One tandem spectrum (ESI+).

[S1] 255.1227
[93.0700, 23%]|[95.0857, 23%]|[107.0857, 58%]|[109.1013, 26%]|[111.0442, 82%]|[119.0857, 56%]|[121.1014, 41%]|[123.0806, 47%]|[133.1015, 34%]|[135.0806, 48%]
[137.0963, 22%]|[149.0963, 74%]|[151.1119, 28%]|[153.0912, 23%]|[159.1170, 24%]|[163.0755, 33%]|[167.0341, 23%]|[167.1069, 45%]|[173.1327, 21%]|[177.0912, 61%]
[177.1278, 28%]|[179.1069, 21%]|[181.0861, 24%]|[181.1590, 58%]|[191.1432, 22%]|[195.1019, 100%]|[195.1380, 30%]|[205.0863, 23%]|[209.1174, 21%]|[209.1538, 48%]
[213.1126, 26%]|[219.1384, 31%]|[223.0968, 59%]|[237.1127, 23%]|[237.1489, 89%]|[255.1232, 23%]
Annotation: Composition C13H19O5+; not identified further. This scan alone may not settle the call. Confidence 0.97. RT 15.7 min.
Peak formulas, by exact mass: 93.0700 C7H9+; 95.0857 C7H11+; 107.0857 C8H11+; 109.1013 C8H13+; 111.0442 C6H7O2+; 119.0857 C9H11+; 121.1014 C9H13+; 123.0806 C8H11O+; 133.1015 C10H13+; 135.0806 C9H11O+; 137.0963 C9H13O+; 149.0963 C10H13O+; 151.1119 C10H15O+; 153.0912 C9H13O2+; 159.1170 C12H15+ (loss of CH4O5); 163.0755 C10H11O2+ (loss of C3H8O3); 167.0341 C8H7O4+ (loss of C5H12O); 167.1069 C10H15O2+ (loss of C3H4O3); 177.0912 C11H13O2+ (loss of C2H6O3); 177.1278 C12H17O+ (loss of CH2O4); 179.1069 C11H15O2+ (loss of C2H4O3); 181.0861 C10H13O3+ (loss of C3H6O2); 195.1019 C11H15O3+ (loss of C2H4O2); 205.0863 C12H13O3+ (loss of CH6O2); 209.1174 C12H17O3+ (loss of CH2O2); 213.1126 C11H17O4+ (loss of C2H2O); 223.0968 C12H15O4+ (loss of CH4O); 237.1127 C13H17O4+ (loss of H2O); 255.1232 precursor

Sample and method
Source given for the study: environmental samples
Study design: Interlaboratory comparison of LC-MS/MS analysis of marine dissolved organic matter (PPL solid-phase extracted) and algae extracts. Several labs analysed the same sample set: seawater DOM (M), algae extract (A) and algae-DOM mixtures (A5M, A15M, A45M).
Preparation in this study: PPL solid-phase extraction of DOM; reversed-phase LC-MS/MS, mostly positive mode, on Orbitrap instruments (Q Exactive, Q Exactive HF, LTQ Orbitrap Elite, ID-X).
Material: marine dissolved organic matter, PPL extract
Extract: PPL solid-phase extraction
Method: laboratory 24
Dataset: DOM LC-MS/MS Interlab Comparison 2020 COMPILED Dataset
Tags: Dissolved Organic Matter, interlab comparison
